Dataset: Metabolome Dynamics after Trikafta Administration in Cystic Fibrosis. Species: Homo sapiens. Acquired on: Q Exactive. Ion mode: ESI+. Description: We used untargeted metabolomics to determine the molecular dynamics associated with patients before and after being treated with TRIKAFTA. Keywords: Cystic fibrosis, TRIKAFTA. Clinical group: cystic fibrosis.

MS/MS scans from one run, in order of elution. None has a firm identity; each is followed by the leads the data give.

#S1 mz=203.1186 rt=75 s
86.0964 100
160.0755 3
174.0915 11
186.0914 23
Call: C12H15N2O+; most likely C12H14N2O as [M+H]+. No structure assigned.

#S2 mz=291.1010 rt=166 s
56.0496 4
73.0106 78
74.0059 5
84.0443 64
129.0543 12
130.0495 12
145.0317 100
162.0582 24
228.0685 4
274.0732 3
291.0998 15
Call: [M+H]+ of C11H18N2O5S; best candidate, uncertain: CC=CSCC(NC(=O)CCC(N)C(=O)O)C(=O)O. (p = 0.63).
Assigned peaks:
291.0998 = C11H19N2O5S+ precursor
162.0582 = C6H12NO2S+ loss of C5H7NO3
145.0317 = C6H9O2S+ loss of C5H10N2O3
130.0495 = C5H8NO3+ loss of C6H11NO2S
129.0543 = C6H9O3+ loss of C5H10N2O2S
84.0443 = C4H6NO+
74.0059 = C2H4NS+
73.0106 = C3H5S+
Ranked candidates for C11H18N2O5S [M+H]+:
CC=CSCC(NC(=O)CCC(N)C(=O)O)C(=O)O (0.63)
something else (0.37)

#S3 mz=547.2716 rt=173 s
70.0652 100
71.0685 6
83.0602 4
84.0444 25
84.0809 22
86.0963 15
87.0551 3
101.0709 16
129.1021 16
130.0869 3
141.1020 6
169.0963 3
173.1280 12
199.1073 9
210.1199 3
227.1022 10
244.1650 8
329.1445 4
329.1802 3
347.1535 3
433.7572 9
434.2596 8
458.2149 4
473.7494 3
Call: C22H39N6O10+; most likely C22H38N6O10 as [M+H]+. No structure assigned. Class: Carboxylic acids and derivatives. A better scan would help confirm this. (p = 0.91).
Assigned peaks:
434.2596 = C18H36N5O7+ loss of C4H3NO3
244.1650 = C11H22N3O3+
227.1022 = C10H15N2O4+
199.1073 = C9H15N2O3+
173.1280 = C8H17N2O2+
141.1020 = C7H13N2O+
129.1021 = C6H13N2O+
101.0709 = C4H9N2O+
86.0963 = C5H12N+
84.0809 = C5H10N+
84.0444 = C4H6NO+
70.0652 = C4H8N+
Ranked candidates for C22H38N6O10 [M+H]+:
CC(C)CC(NC(=O)C(N)CO)C(=O)NC(CCC(N)=O)C(=O)NC(CCC(=O)O)C(=O)NC(C)C(=O)O (in silico) (0.15)
something else (0.85)

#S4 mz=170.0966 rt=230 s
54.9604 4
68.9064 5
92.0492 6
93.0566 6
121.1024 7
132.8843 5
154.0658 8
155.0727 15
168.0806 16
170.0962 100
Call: Composition C12H12N+; not identified further.

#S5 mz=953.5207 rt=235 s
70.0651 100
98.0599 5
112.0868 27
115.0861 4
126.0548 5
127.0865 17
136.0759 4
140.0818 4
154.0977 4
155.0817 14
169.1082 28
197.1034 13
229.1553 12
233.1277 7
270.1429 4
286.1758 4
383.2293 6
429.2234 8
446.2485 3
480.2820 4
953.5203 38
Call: Tentative composition C45H69N12O11+. (p = 0.71).
Assigned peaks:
953.5203 = C45H69N12O11+ precursor
233.1277 = C13H17N2O2+
229.1553 = C11H21N2O3+
197.1034 = C8H13N4O2+
169.1082 = C7H13N4O+
155.0817 = C7H11N2O2+
140.0818 = C6H10N3O+
127.0865 = C6H11N2O+
126.0548 = C6H8NO2+
115.0861 = C5H11N2O+
112.0868 = C5H10N3+
98.0599 = C5H8NO+
70.0651 = C4H8N+

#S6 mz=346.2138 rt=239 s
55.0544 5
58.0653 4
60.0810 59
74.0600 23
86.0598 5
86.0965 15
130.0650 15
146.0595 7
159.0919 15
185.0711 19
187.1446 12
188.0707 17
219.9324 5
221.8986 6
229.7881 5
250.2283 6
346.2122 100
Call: C19H28N3O3+; most likely C19H28N3O3 as [M]+. No structure assigned. Class: Carboxylic acids and derivatives. (p = 0.87).
Assigned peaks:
346.2122 = C19H28N3O3+ precursor
188.0707 = C11H10NO2+ loss of C8H18N2O
187.1446 = C9H19N2O2+ loss of C10H9NO
185.0711 = C11H9N2O+ loss of C8H19NO2
159.0919 = C10H11N2+ loss of C9H17NO3
146.0595 = C9H8NO+
130.0650 = C9H8N+
86.0965 = C5H12N+
86.0598 = C4H8NO+
74.0600 = C3H8NO+
60.0810 = C3H10N+
58.0653 = C3H8N+
55.0544 = C4H7+
Ranked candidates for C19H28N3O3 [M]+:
CC(C)C(C(=O)NC(Cc1c[nH]c2ccccc12)C(=O)O)[N+](C)(C)C (in silico) (0.15)
something else (0.85)

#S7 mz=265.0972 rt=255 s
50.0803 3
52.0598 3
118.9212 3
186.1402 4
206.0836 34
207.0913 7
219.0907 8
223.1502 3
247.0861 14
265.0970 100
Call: [M+H]+ of C16H12N2O2, probably Perlolyrine, OCc1ccc(-c2nccc3c2[nH]c2ccccc23)o1. (p = 0.71).
Assigned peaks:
265.0970 = C16H13N2O2+ precursor
247.0861 = C16H11N2O+ loss of H2O
219.0907 = C15H11N2+ loss of CH2O2
207.0913 = C14H11N2+ loss of C2H2O2
206.0836 = C14H10N2+•
Ranked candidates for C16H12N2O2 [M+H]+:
Perlolyrine, OCc1ccc(-c2nccc3c2[nH]c2ccccc23)o1 (0.71)
something else (0.29)

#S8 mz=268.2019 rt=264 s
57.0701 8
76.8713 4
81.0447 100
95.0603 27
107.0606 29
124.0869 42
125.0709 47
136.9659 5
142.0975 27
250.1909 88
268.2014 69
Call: [M+H]+ of C14H25N3O2; best candidate, uncertain: CCCCCCCC(=O)NC(CO)Cc1cnc[nH]1. Class: Fatty Acyls. (p = 0.64).
Assigned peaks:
268.2014 = C14H26N3O2+ precursor
250.1909 = C14H24N3O+ loss of H2O
142.0975 = C6H12N3O+ loss of C8H14O
125.0709 = C6H9N2O+ loss of C8H17NO
124.0869 = C6H10N3+ loss of C8H16O2
107.0606 = C6H7N2+ loss of C8H19NO2
95.0603 = C5H7N2+ loss of C9H19NO2
81.0447 = C4H5N2+ loss of C10H21NO2
57.0701 = C4H9+
Ranked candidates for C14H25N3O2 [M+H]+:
CCCCCCCC(=O)NC(CO)Cc1cnc[nH]1 (0.64)
something else (0.36)

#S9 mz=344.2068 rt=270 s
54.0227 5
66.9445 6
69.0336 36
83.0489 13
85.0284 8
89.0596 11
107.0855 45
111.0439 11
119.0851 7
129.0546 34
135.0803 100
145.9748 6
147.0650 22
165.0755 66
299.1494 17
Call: Tentative composition C17H30NO6+. (p = 0.64).
Assigned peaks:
299.1494 = C15H23O6+ loss of C2H7N
165.0755 = C6H13O5+ loss of C11H17NO
147.0650 = C6H11O4+ loss of C11H19NO2
135.0803 = C9H11O+
129.0546 = C6H9O3+
119.0851 = C9H11+
111.0439 = C6H7O2+
107.0855 = C8H11+
89.0596 = C4H9O2+
85.0284 = C4H5O2+
83.0489 = C5H7O+
69.0336 = C4H5O+

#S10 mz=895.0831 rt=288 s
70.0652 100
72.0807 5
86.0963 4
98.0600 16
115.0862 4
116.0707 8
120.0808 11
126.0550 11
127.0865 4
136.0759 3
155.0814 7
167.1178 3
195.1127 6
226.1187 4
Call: Small ions: 126.0550 C6H8NO2+, 120.0808 C8H10N+, 116.0707 C5H10NO2+, 98.0600 C5H8NO+, 72.0807 C4H10N+, 70.0652 C4H8N+. No formula scored well. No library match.

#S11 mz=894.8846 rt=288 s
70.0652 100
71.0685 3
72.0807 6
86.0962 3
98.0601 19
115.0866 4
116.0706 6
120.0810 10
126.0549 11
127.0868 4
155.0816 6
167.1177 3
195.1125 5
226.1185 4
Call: Small ions: 155.0816 C7H11N2O2+, 120.0810 C8H10N+, 116.0706 C5H10NO2+, 98.0601 C5H8NO+, 72.0807 C4H10N+, 70.0652 C4H8N+. No formula scored well. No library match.

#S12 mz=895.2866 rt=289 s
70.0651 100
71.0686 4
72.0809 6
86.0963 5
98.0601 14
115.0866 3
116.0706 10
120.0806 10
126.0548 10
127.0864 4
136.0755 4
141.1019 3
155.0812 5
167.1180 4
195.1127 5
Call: Small ions: 120.0806 C8H10N+, 116.0706 C5H10NO2+, 98.0601 C5H8NO+, 72.0809 C4H10N+, 70.0651 C4H8N+. No formula scored well. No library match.

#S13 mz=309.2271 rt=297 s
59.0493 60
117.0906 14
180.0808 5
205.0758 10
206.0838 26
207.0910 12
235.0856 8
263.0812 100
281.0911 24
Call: Tentative composition C15H33O6+. Some main peaks are unassigned, so the spectrum may be mixed.

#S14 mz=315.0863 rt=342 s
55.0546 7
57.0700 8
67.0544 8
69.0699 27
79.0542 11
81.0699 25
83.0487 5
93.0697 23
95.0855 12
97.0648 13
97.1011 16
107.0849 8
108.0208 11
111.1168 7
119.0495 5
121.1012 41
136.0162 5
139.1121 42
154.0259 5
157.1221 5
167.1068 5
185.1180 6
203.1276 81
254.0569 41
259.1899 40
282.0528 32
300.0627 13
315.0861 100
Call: Small ions: 111.1168 C8H15+, 107.0849 C8H11+, 97.1011 C7H13+, 97.0648 C6H9O+, 95.0855 C7H11+, 93.0697 C7H9+, 81.0699 C6H9+, 79.0542 C6H7+, 69.0699 C5H9+, 67.0544 C5H7+, 57.0700 C4H9+, 55.0546 C4H7+. No formula scored well. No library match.

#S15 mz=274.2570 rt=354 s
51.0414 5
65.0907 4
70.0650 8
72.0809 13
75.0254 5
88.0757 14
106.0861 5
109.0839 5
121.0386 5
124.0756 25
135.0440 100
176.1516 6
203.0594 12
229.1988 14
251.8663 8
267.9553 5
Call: Tentative composition C15H33N2O2+. The selected precursor is its M+1 isotope peak.
